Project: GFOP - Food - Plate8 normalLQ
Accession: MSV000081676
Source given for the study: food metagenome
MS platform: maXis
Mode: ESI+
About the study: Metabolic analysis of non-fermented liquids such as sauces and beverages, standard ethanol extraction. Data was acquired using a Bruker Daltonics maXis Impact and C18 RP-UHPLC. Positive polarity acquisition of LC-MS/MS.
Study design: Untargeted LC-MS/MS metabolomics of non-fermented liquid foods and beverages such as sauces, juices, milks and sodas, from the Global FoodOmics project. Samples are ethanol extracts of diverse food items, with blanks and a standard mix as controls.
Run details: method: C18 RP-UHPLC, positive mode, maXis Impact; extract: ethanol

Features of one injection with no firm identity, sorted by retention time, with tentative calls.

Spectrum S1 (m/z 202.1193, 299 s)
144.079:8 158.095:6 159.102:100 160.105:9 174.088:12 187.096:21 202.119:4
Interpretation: Precursor loses C2H4 to 174.088. Ranked ion formulas (unconfirmed): C8H16N3O3+ (79% of fragment height).

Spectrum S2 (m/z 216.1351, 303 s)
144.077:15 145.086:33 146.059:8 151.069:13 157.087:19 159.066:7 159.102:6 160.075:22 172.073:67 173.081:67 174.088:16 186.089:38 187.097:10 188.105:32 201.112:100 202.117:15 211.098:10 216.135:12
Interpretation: Precursor loses C2H4 to 188.105, C3H6 to 174.088. Ranked ion formulas (unconfirmed): C9H18N3O3+ (81% of fragment height).

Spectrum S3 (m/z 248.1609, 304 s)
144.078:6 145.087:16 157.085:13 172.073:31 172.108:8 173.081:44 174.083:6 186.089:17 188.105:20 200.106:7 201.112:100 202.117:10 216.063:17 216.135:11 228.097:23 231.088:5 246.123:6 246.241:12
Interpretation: Precursor loses CH4O to 216.135. Ranked ion formulas (unconfirmed): C10H22N3O4+ (68% of fragment height).

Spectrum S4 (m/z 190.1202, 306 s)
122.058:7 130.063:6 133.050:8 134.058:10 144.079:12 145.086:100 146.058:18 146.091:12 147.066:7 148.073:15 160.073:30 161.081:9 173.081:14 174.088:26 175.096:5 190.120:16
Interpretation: Precursor loses C3H6 to 148.073, C2H6O to 144.079.

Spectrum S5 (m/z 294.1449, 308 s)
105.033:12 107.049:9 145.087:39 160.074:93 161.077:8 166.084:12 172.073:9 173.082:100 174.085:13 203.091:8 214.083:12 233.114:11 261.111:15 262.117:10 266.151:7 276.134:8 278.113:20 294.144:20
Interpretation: Ranked ion formulas (unconfirmed): C14H20N3O4+ (84% of fragment height). Top candidate: [M+H]+ of C14H19N3O4. If C14H20N3O4+: fragments: 278.113 C13H16N3O4+, 276.134 C14H18N3O3+, 266.151 C13H20N3O3+, 214.083 C8H12N3O4+, 173.082 C8H13O4+, 172.073 C6H10N3O3+, 166.084 C4H12N3O4+, 145.087 C7H13O3+, 107.049 C7H7O+, 105.033 C7H5O+.

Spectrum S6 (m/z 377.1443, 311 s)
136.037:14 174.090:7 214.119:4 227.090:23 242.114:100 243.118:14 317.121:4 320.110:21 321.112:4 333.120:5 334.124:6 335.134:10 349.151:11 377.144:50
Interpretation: Precursor loses CO to 349.151. Ranked ion formulas (unconfirmed): C15H22N4NaO6+ (97% of fragment height).

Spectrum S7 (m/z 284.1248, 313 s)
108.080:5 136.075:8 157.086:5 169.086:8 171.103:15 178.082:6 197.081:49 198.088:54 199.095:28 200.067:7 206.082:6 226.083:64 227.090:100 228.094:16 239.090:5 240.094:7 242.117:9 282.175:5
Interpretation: Ranked ion formulas (unconfirmed): C12H18N3O5+ (89% of fragment height).

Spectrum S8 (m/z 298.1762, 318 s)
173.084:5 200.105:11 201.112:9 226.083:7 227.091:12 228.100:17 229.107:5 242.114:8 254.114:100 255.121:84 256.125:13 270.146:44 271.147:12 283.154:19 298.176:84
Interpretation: Precursor loses C2H4 to 270.146. Ranked ion formulas (unconfirmed): C14H24N3O4+ (85% of fragment height).

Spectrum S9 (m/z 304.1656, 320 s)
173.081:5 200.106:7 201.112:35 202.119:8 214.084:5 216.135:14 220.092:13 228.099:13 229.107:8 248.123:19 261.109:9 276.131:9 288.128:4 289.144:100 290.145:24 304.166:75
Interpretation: Ion formula probably C16H22N3O3+.
Annotated peaks: 200.106 C13H14NO+ (C3H8N2O2 lost); 202.119 C8H16N3O3+ (C8H6 lost); 216.135 C9H18N3O3+ (C7H4 lost); 304.166 C16H22N3O3+ (precursor)

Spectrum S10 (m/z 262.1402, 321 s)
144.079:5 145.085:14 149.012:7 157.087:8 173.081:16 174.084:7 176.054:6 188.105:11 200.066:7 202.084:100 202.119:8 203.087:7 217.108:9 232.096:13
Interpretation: Ranked ion formulas (unconfirmed): C10H20N3O5+ (71% of fragment height).

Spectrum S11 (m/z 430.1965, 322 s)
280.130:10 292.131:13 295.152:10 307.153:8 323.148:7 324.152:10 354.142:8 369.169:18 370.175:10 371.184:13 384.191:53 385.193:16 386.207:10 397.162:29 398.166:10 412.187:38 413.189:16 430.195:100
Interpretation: Precursor loses H2O to 412.187, CO2 to 386.207, CH2O2 to 384.191, C2H4O2 to 370.175.

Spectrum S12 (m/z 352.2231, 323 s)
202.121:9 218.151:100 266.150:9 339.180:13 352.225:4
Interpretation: Ranked ion formulas (unconfirmed): C18H30N3O4+ (92% of fragment height).

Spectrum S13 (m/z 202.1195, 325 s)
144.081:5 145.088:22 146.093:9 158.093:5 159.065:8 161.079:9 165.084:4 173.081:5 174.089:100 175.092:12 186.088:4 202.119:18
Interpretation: Precursor loses C2H4 to 174.089. Ranked ion formulas (unconfirmed): C8H16N3O3+ (76% of fragment height). Top candidate: [M+H]+ of C8H15N3O3. If C8H16N3O3+: main product ions: 186.088 C7H12N3O3+, 174.089 C6H12N3O3+, 158.093 C6H12N3O2+, 145.088 C7H13O3+.

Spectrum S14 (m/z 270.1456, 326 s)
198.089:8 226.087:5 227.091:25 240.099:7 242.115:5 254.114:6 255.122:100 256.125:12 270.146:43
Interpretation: Ranked ion formulas (unconfirmed): C12H20N3O4+ (79% of fragment height).

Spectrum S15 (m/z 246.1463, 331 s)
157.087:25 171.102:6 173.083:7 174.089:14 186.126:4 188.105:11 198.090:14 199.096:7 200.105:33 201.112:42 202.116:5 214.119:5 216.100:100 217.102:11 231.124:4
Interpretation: Precursor loses C2H6O to 200.105. Ranked ion formulas (unconfirmed): C10H20N3O4+ (92% of fragment height).

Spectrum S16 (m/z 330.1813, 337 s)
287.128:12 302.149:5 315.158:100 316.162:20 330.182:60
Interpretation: Ion formula probably C18H24N3O3+.
Annotated peaks: 302.149 C16H20N3O3+ (C2H4 lost); 330.182 C18H24N3O3+ (precursor)

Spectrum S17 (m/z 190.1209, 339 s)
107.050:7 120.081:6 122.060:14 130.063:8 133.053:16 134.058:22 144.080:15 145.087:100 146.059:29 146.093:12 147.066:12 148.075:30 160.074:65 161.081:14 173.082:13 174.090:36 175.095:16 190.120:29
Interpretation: Precursor loses C3H6 to 148.075, C2H6O to 144.080, C4H8 to 134.058.

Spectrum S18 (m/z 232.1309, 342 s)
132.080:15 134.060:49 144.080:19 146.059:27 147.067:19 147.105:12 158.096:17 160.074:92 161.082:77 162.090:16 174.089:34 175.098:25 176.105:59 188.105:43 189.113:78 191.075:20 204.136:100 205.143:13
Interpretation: Likely formula C14H17NO2 ([M+H]+, ion C14H18NO2+).

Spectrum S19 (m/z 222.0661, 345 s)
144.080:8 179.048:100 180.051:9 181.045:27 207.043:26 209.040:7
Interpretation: Ranked ion formulas (unconfirmed): C13H8N3O+ (55% of fragment height).

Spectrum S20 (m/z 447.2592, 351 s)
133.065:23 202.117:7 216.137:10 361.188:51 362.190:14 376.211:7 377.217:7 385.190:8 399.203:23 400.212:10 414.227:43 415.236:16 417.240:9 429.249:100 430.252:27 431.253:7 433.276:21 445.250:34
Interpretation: Precursor loses H2O to 429.249, CH4O to 415.236. Ranked ion formulas (unconfirmed): C23H35N4O5+ (79% of fragment height).

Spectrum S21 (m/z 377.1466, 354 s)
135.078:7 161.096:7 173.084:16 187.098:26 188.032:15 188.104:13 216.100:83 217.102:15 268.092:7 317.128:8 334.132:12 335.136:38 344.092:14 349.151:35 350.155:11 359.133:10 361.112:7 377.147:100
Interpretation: Precursor loses CO to 349.151, C2H2O to 335.136. Ranked ion formulas (unconfirmed): C17H21N4O6+ (82% of fragment height). Top candidate: [M+H]+ of C17H20N4O6. If C17H21N4O6+: fragment formulas: 361.112 C16H17N4O6+, 359.133 C17H19N4O5+, 349.151 C16H21N4O5+, 335.136 C15H19N4O5+, 317.128 C15H17N4O4+, 268.092 C11H14N3O5+, 161.096 C11H13O+, 135.078 C4H11N2O3+.

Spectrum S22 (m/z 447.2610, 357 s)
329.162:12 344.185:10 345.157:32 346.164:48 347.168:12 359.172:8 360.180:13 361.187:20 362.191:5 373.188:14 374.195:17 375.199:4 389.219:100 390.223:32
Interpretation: Ranked ion formulas (unconfirmed): C22H39O9+ (97% of fragment height).

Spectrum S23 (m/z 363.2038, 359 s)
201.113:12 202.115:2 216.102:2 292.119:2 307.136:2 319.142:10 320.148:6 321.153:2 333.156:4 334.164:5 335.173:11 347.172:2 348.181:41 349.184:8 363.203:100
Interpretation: Ion formula probably C21H28N2NaO2+.
Annotated peaks: 319.142 C18H20N2NaO2+ (C3H8 lost); 333.156 C19H22N2NaO2+ (C2H6 lost); 335.173 C19H24N2NaO2+ (C2H4 lost); 347.172 C20H24N2NaO2+ (CH4 lost); 363.203 C21H28N2NaO2+ (precursor)

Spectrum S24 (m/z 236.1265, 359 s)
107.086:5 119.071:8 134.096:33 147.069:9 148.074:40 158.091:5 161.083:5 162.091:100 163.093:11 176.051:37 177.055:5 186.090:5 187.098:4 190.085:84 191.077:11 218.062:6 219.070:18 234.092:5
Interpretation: Ion formula probably C13H18NO3+.
Annotated peaks: 107.086 C8H11+ (C5H7NO3 lost); 119.071 C5H11O3+ (C8H7N lost); 134.096 C9H12N+ (C4H6O3 lost); 162.091 C10H12NO+ (C3H6O2 lost); 186.090 C12H12NO+ (CH6O2 lost); 190.085 C11H12NO2+ (C2H6O lost)

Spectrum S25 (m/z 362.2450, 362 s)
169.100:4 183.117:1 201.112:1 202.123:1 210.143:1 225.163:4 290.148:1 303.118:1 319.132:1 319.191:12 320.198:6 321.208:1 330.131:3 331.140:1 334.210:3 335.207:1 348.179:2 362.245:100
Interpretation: Precursor loses C3H6 to 320.198. Ranked ion formulas (unconfirmed): C20H32N3O3+ (57% of fragment height).
